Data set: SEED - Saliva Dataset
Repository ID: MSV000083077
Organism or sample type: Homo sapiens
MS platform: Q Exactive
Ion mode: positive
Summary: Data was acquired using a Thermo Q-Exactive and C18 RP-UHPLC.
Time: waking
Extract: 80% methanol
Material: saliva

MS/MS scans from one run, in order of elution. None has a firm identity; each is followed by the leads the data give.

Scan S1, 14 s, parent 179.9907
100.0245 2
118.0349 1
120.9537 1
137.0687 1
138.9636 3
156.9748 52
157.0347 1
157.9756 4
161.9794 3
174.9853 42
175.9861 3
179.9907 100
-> Likely inorganic or metal-containing ion. Confidence 0.80.

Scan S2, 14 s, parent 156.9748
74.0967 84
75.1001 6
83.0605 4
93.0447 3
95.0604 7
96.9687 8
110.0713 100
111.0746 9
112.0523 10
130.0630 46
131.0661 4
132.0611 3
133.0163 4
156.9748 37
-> Unassigned.

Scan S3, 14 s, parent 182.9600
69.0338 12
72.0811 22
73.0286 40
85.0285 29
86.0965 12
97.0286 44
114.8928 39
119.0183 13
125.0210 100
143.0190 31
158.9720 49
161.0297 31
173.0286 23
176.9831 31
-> Not annotated.

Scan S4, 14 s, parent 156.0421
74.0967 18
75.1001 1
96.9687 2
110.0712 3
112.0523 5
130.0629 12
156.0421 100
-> Likely inorganic or metal-containing ion. This scan alone may not settle the call. Confidence 0.78.

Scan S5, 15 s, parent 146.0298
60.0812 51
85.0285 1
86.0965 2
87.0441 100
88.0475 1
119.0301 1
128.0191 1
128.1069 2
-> No annotation.

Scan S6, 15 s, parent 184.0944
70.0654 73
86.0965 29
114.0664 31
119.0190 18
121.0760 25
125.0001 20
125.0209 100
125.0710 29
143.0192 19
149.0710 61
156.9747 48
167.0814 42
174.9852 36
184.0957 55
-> The ion is C7H15NNaO3+. This scan alone may not settle the call.

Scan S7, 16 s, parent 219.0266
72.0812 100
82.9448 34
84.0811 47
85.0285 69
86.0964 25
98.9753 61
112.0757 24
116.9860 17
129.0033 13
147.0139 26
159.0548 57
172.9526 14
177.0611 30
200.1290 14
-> Low-mass fragments fit 85.0285 C4H5O2+.

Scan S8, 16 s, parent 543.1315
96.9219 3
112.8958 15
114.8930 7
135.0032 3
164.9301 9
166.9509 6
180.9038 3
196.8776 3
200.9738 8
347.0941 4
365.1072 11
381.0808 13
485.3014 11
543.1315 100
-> Best ion formula, uncertain: C21H28NaO15+.

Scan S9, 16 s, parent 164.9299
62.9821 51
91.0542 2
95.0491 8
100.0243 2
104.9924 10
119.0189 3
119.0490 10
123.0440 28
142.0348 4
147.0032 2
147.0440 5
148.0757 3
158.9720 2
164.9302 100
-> Unassigned.

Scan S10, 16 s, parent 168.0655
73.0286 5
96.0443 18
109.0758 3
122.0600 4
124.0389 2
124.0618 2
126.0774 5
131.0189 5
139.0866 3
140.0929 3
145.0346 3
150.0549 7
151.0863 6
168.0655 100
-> C8H10NO3+; most likely C8H9NO3 as [M+H]+. No structure assigned. Confidence 0.85.
Peaks:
73.0286 C3H5O2+ (C5H5NO lost)
96.0443 C5H6NO+ (C3H4O2 lost)
122.0600 C7H8NO+ (CH2O2 lost)
124.0389 C6H6NO2+ (C2H4O lost)
150.0549 C8H8NO2+ (H2O lost)
168.0655 precursor

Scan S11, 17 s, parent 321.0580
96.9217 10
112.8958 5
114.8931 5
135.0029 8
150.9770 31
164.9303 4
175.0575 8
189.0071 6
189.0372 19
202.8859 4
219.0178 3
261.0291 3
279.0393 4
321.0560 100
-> Likely inorganic or metal-containing ion. This scan alone may not settle the call. Confidence 0.78.

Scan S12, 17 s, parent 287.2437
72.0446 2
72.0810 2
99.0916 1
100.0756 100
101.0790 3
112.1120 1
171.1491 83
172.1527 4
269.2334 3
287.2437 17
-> [M+H]+ of C14H30N4O2, probably N1,N12-Diacetylspermine, CC(=O)NCCCNCCCCNCCCNC(C)=O. Likely class: Carboximidic acids and derivatives. Confidence 0.73.
Peaks:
100.0756 C5H10NO+ (*CCCNC(C)=O)
171.1491 C9H19N2O+ (*CCCCNCCCNC(C)=O)
287.2437 precursor
Possible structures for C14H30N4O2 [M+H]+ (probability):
N1,N12-Diacetylspermine, CC(=O)NCCCNCCCCNCCCNC(C)=O: 73%
something else: 27%

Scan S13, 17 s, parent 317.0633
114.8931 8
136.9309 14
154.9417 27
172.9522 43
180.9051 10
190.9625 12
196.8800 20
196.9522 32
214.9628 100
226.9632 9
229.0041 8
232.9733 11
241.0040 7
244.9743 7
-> Likely inorganic or metal-containing ion. Confidence 0.80.

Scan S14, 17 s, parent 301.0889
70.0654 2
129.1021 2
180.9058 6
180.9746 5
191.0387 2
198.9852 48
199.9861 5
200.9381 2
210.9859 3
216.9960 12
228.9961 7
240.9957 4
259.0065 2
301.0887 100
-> C11H18NaO8+; most likely C11H18O8 as [M+Na]+. No structure assigned. This ion alone may not settle the call. Confidence 0.73.
Peaks:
198.9852 C5H4NaO7+
216.9960 C5H6NaO8+ (C6H12 lost)
228.9961 C6H6NaO8+ (C5H12 lost)
301.0887 precursor

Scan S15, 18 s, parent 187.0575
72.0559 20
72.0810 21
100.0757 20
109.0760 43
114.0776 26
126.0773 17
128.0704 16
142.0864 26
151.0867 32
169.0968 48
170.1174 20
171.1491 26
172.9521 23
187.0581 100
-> Low-mass fragments fit 72.0559 C2H6N3+.
